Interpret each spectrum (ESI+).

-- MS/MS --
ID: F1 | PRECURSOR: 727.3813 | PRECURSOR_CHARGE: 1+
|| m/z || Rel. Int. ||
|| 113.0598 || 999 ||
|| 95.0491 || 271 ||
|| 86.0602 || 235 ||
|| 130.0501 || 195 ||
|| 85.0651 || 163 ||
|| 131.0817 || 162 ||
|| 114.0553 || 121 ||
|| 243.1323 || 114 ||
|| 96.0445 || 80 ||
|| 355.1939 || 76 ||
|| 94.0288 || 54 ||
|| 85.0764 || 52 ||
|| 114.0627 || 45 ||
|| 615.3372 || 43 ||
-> Small ions: 131.0817 C5H11N2O2+, 130.0501 C5H8NO3+, 114.0553 C5H8NO2+, 113.0598 C6H9O2+, 96.0445 C5H6NO+, 95.0491 C6H7O+, 94.0288 C5H4NO+, 86.0602 C4H8NO+, 85.0764 C4H9N2+, 85.0651 C5H9O+. Retention 143 s.

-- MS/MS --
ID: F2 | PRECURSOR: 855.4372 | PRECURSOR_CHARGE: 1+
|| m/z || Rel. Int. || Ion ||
|| 113.0598 || 999 || C6H9O2+ ||
|| 86.0602 || 663 || C4H8NO+ ||
|| 95.0493 || 568 || C6H7O+ ||
|| 131.0817 || 331 || C5H11N2O2+ ||
|| 96.0446 || 266 || C5H6NO+ ||
|| 213.1235 || 234 || C10H17N2O3+ ||
|| 114.0553 || 231 || C5H8NO2+ ||
|| 225.1240 || 230 || C11H17N2O3+ ||
|| 725.3730 || 202 ||  ||
|| 371.1927 || 189 ||  ||
|| 193.0969 || 169 || C10H13N2O2+ ||
|| 307.1664 || 151 ||  ||
|| 112.0756 || 146 || C6H10NO+ ||
|| 85.0651 || 141 || C5H9O+ ||
|| 355.1877 || 137 ||  ||
|| 195.1131 || 125 || C10H15N2O2+ ||
|| 819.4127 || 124 || C39H59N6O13+ (loss of 2 H2O) ||
|| 837.4248 || 118 || C39H61N6O14+ (loss of H2O) ||
|| 353.1791 || 117 || C11H25N6O7+ ||
|| 85.0763 || 101 || C4H9N2+ ||
|| 223.1082 || 100 || C11H15N2O3+ ||
|| 823.4435 || 90 ||  ||
|| 467.2385 || 68 ||  ||
|| 210.1239 || 67 || C10H16N3O2+ ||
|| 449.2282 || 66 ||  ||
|| 157.0608 || 65 || C6H9N2O3+ ||
|| 164.1069 || 62 || C10H14NO+ ||
|| 707.3657 || 61 ||  ||
|| 243.1342 || 54 || C11H19N2O4+ ||
|| 228.1355 || 52 ||  ||
|| 855.4320 || 50 || C39H63N6O15+ precursor ||
|| 337.1777 || 48 || C18H21N6O+ ||
|| 483.2463 || 46 || C22H35N4O8+ ||
|| 91.8702 || 45 ||  ||
-> Tentative composition C39H63N6O15+. Estimated probability 0.51. Retention 145 s.

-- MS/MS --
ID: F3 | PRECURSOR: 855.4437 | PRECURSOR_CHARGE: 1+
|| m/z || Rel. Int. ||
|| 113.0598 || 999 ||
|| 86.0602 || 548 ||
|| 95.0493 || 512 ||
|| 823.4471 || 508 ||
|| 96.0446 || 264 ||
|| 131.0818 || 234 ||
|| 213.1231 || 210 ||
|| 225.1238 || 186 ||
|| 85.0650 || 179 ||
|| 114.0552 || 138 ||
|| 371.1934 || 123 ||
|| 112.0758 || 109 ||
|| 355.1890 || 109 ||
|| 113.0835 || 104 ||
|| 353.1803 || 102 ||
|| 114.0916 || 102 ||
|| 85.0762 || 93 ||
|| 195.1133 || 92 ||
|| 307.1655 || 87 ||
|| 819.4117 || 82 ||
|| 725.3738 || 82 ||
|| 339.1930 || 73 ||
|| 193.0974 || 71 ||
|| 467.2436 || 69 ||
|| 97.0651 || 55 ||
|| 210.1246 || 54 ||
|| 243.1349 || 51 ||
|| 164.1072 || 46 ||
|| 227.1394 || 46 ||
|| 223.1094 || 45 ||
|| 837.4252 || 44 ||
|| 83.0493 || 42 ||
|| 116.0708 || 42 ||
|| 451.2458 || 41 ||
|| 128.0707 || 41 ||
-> Small ions: 131.0818 C5H11N2O2+, 114.0916 C6H12NO+, 114.0552 C5H8NO2+, 113.0598 C6H9O2+, 112.0758 C6H10NO+, 97.0651 C6H9O+, 96.0446 C5H6NO+, 95.0493 C6H7O+, 86.0602 C4H8NO+, 85.0762 C4H9N2+, 85.0650 C5H9O+. Retention 146 s.

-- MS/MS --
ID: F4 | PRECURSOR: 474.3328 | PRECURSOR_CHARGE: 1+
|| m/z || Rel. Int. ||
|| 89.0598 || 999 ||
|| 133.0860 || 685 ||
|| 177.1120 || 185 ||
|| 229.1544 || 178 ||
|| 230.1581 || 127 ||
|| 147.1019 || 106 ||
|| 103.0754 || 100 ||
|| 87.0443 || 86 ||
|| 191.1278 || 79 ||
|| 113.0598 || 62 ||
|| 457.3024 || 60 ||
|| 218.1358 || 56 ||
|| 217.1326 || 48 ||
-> Small ions: 147.1019 C7H15O3+, 133.0860 C6H13O3+, 113.0598 C6H9O2+, 103.0754 C5H11O2+, 89.0598 C4H9O2+, 87.0443 C4H7O2+. Possible markers: 133.0860 (polyethylene glycol unit), 89.0598 (polyethylene glycol unit). Retention 166 s.

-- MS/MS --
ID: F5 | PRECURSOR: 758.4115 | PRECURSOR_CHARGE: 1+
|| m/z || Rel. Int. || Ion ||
|| 344.1820 || 999 ||  ||
|| 227.1030 || 536 || C10H15N2O4+ ||
|| 217.1337 || 434 || C13H17N2O+ ||
|| 199.1079 || 328 || C9H15N2O3+ ||
|| 588.3013 || 262 ||  ||
|| 229.1184 || 166 || C10H17N2O4+ ||
|| 268.1653 || 130 || C13H22N3O3+ ||
|| 245.1280 || 99 || C14H17N2O2+ ||
|| 171.1132 || 73 || C8H15N2O2+ ||
|| 120.0815 || 62 || C8H10N+ ||
|| 293.2582 || 55 || C18H33N2O+ ||
|| 113.0597 || 50 || C6H9O2+ ||
-> Ion C37H56N7O10+, likely [M+H]+ of C37H55N7O10; structure open. Class: Carboxylic acids and derivatives. Estimated probability 0.84. Retention 169 s.
Structure candidates for C37H55N7O10 [M+H]+, most likely first: CC(NC(=O)C(N)C(C)C)C(=O)N1CCCC1C(=O)NC(Cc1ccccc1)C(=O)N1CCCC1C(=O)NC(CCC(=O)O)C(=O)NC(C(=O)O)C(C)C (in silico), p=22%; none of these, p=78%

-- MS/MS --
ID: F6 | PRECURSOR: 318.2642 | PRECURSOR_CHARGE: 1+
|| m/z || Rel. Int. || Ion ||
|| 237.1851 || 999 || C15H25O2+ (loss of C2H11NO2) ||
|| 277.1776 || 502 ||  ||
|| 151.1119 || 472 || C10H15O+ ||
|| 127.1118 || 448 || C8H15O+ ||
|| 155.1067 || 272 || C9H15O2+ ||
|| 145.1013 || 169 || C11H13+ ||
|| 219.1750 || 165 || C15H23O+ (loss of C2H13NO3) ||
|| 133.1014 || 158 || C10H13+ ||
|| 201.1640 || 137 || C15H21+ ||
|| 109.1013 || 127 || C8H13+ ||
|| 143.1071 || 101 || C8H15O2+ ||
|| 125.0960 || 92 || C8H13O+ ||
|| 81.0701 || 91 || C6H9+ ||
|| 119.0856 || 75 || C9H11+ ||
|| 109.0651 || 75 || C7H9O+ ||
|| 93.0699 || 55 || C7H9+ ||
|| 147.1169 || 54 || C11H15+ ||
|| 121.1011 || 53 || C9H13+ ||
|| 107.0856 || 51 || C8H11+ ||
|| 95.0855 || 48 || C7H11+ ||
|| 159.1168 || 47 || C12H15+ ||
|| 105.0698 || 44 || C8H9+ ||
|| 255.1955 || 43 || C15H27O3+ (loss of C2H9NO) ||
|| 127.0754 || 41 || C7H11O2+ ||
|| 97.0649 || 40 || C6H9O+ ||
-> Ion C17H36NO4+, likely [M+NH4]+ of C17H32O4; structure open. Estimated probability 0.77. Retention 170 s.

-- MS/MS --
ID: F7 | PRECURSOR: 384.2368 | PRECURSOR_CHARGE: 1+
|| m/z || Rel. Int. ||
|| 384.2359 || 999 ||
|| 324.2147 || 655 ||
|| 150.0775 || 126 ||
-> Mass differences fit C2H4O2 to 324.2147. Small ions: 150.0775 C6H8N5+. Retention 172 s.

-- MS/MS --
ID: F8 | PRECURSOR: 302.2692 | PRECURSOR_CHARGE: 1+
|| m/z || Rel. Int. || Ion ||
|| 221.1903 || 999 || C15H25O+ (loss of C2H11NO2) ||
|| 119.0856 || 913 || C9H11+ ||
|| 203.1796 || 906 || C15H23+ (loss of C2H13NO3) ||
|| 135.1168 || 369 || C10H15+ ||
|| 127.1118 || 365 || C8H15O+ ||
|| 105.0700 || 283 || C8H9+ ||
|| 81.0701 || 244 || C6H9+ ||
|| 147.1169 || 204 || C11H15+ ||
|| 133.1012 || 202 || C10H13+ ||
|| 109.1013 || 198 || C8H13+ ||
|| 123.1168 || 112 || C9H15+ ||
|| 95.0856 || 102 || C7H11+ ||
|| 107.0857 || 95 || C8H11+ ||
|| 149.1328 || 92 || C11H17+ ||
|| 93.0700 || 71 || C7H9+ ||
|| 161.1327 || 62 || C12H17+ ||
|| 121.1016 || 42 || C9H13+ ||
-> Tentative composition C17H36NO3+. Estimated probability 0.70. Retention 207 s.

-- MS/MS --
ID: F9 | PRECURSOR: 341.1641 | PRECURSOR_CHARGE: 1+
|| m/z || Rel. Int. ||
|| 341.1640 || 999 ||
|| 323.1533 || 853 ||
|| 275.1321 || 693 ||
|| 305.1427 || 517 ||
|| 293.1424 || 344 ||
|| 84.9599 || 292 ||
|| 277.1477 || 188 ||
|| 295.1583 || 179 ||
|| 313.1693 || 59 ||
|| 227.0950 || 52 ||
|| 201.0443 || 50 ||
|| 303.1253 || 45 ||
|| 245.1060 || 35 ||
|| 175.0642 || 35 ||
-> Reads as calcium adduct ion (CaC16H29O5+). Estimated probability 0.55. Retention 208 s.

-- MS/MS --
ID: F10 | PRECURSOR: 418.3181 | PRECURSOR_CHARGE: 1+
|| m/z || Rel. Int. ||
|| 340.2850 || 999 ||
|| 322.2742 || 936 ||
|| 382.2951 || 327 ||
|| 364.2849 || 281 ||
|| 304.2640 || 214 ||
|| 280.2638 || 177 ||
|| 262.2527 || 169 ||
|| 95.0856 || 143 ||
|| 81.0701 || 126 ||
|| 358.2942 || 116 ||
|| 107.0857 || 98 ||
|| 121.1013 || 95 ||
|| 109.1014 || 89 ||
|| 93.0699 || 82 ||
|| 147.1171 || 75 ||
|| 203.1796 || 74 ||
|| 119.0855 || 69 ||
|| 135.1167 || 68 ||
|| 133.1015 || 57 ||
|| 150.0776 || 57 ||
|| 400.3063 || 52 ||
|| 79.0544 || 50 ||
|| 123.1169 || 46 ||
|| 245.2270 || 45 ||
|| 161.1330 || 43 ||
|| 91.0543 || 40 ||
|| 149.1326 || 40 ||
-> Candidate ion formulas, none certain: C22H44NO6+, score 0.81. The first would be C22H43NO6 as [M+H]+. Under C22H44NO6+: fragments: 400.3063 C22H42NO5+, 382.2951 C22H40NO4+, 364.2849 C22H38NO3+, 358.2942 C20H40NO4+, 340.2850 C20H38NO3+, 322.2742 C20H36NO2+, 304.2640 C20H34NO+, 280.2638 C18H34NO+, 203.1796 C15H23+, 161.1330 C12H17+, 149.1326 C11H17+, 147.1171 C11H15+, 135.1167 C10H15+, 133.1015 C10H13+, 123.1169 C9H15+, 121.1013 C9H13+, 119.0855 C9H11+, 109.1014 C8H13+, 107.0857 C8H11+, 95.0856 C7H11+, 93.0699 C7H9+, 91.0543 C7H7+, 81.0701 C6H9+, 79.0544 C6H7+. Retention 229 s.

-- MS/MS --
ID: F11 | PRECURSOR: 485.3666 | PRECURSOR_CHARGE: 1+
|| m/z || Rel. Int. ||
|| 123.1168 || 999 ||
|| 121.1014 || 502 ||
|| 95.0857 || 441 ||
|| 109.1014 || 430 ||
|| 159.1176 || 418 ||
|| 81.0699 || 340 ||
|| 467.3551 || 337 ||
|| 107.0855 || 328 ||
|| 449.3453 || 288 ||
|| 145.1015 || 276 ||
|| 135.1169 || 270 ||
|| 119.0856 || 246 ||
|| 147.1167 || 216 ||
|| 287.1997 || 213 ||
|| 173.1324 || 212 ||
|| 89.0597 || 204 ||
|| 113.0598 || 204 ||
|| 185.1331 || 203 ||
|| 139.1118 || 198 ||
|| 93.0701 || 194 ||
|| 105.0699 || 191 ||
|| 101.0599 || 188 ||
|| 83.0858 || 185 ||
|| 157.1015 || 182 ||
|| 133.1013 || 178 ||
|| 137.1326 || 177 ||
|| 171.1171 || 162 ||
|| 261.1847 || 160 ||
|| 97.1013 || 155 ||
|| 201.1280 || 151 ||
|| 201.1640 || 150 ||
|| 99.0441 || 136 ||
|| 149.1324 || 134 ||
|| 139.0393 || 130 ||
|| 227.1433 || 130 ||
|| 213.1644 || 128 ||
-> Mass differences fit H2O to 467.3551, 2 H2O to 449.3453. Small ions: 173.1324 C13H17+, 171.1171 C13H15+, 159.1176 C12H15+, 157.1015 C12H13+, 149.1324 C11H17+, 147.1167 C11H15+, 145.1015 C11H13+, 139.1118 C9H15O+, 139.0393 C7H7O3+, 137.1326 C10H17+, 135.1169 C10H15+, 133.1013 C10H13+, 123.1168 C9H15+, 121.1014 C9H13+, 119.0856 C9H11+, 113.0598 C6H9O2+, 109.1014 C8H13+, 107.0855 C8H11+, 105.0699 C8H9+, 101.0599 C5H9O2+, 99.0441 C5H7O2+, 97.1013 C7H13+, 95.0857 C7H11+, 93.0701 C7H9+, 89.0597 C4H9O2+, 83.0858 C6H11+, 81.0699 C6H9+. Possible markers: 89.0597 (polyethylene glycol unit). Retention 258 s.

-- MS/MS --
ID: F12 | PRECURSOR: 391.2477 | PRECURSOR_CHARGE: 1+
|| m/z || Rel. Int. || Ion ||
|| 391.2474 || 999 || C23H35O5+ precursor ||
|| 149.0236 || 922 || C8H5O3+ ||
|| 171.0629 || 730 ||  ||
|| 119.0857 || 706 || C9H11+ ||
|| 95.0856 || 690 || C7H11+ ||
|| 105.0700 || 570 || C8H9+ ||
|| 145.1013 || 535 || C11H13+ ||
|| 81.0701 || 528 || C6H9+ ||
|| 121.1013 || 505 || C9H13+ ||
|| 147.1168 || 461 || C11H15+ ||
|| 107.0857 || 438 || C8H11+ ||
|| 159.1170 || 435 || C12H15+ ||
|| 109.1012 || 430 || C8H13+ ||
|| 269.2271 || 419 || C20H29+ ||
|| 93.0700 || 351 || C7H9+ ||
|| 133.1012 || 329 || C10H13+ ||
|| 261.1831 || 321 ||  ||
|| 123.1170 || 321 || C9H15+ ||
|| 215.1798 || 300 || C16H23+ ||
|| 157.1013 || 284 || C12H13+ ||
|| 201.1644 || 261 || C15H21+ ||
|| 135.1169 || 259 || C10H15+ ||
|| 187.1483 || 259 || C14H19+ ||
|| 213.1642 || 255 || C16H21+ ||
|| 173.1327 || 246 || C13H17+ ||
|| 161.1329 || 205 || C12H17+ ||
|| 175.1481 || 203 || C13H19+ ||
|| 189.1638 || 196 || C14H21+ ||
|| 91.0544 || 193 || C7H7+ ||
|| 131.0857 || 193 || C10H11+ ||
|| 199.1487 || 180 || C15H19+ ||
|| 137.1326 || 169 || C10H17+ ||
|| 287.2360 || 162 ||  ||
|| 171.1172 || 147 || C13H15+ ||
|| 149.1329 || 134 || C11H17+ ||
|| 185.1326 || 134 || C14H17+ ||
-> Tentative composition C23H35O5+. Estimated probability 0.84. Retention 266 s.
Structure candidates for C23H34O5 [M+H]+, most likely first: ALFADOLONE (aDOLONE) ACETATE, BP STANDARD, CC(=O)OCC(=O)C1CCC2C3CCC4CC(O)CCC4(C)C3C(=O)CC12C, p=11%; none of these, p=89%

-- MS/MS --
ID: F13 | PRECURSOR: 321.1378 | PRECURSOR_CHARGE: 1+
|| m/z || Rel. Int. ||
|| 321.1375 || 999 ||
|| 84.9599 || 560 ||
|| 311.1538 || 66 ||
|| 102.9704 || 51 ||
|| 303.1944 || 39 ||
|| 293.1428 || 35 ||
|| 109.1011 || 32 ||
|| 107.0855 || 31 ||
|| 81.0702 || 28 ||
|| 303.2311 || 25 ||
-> Small ions: 109.1011 C8H13+, 107.0855 C8H11+, 81.0702 C6H9+. Retention 274 s.

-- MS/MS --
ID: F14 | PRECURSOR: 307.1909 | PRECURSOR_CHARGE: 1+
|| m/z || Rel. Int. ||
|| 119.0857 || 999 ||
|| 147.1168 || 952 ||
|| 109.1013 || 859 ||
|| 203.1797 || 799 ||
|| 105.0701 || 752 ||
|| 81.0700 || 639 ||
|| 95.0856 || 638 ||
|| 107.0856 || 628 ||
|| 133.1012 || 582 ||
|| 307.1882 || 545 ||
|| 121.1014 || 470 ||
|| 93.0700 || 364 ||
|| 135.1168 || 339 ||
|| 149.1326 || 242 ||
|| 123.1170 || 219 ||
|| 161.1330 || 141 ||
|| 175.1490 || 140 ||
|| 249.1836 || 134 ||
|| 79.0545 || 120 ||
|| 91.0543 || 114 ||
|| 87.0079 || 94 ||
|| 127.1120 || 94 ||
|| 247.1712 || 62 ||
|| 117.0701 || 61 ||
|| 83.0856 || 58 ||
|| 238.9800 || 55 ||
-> Mass differences fit C5H8O4 to 175.1490, C6H10O4 to 161.1330. Candidate ion formulas, none certain: C18H27O4+, score 0.86. Under C18H27O4+: assigned ions: 203.1797 C15H23+, 175.1490 C13H19+, 161.1330 C12H17+, 149.1326 C11H17+, 147.1168 C11H15+, 135.1168 C10H15+, 133.1012 C10H13+, 127.1120 C8H15O+, 123.1170 C9H15+, 121.1014 C9H13+, 119.0857 C9H11+, 117.0701 C9H9+, 109.1013 C8H13+, 107.0856 C8H11+, 105.0701 C8H9+, 95.0856 C7H11+, 93.0700 C7H9+, 91.0543 C7H7+, 87.0079 C3H3O3+, 83.0856 C6H11+, 81.0700 C6H9+, 79.0545 C6H7+. Retention 290 s.

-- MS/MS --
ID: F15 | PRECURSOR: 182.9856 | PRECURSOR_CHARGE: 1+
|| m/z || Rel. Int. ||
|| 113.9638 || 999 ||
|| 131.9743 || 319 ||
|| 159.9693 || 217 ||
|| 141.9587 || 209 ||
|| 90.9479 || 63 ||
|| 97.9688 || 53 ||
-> Likely inorganic or metal-containing ion. Estimated probability 0.80. Retention 303 s.

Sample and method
Sample origin: Eutypa lata
Mass spectrometer: Q Exactive
Study design: Untargeted metabolomics of Eutypa lata fungal culture extracts, examining siderophore production with and without added iron. Design compares cultures grown with iron addition to those without.
Preparation in this study: Fungal culture extracts analysed by LC-MS on a Q Exactive.
Sample metadata: extract: culture extract
Project: Fungal siderophores with iron-addition
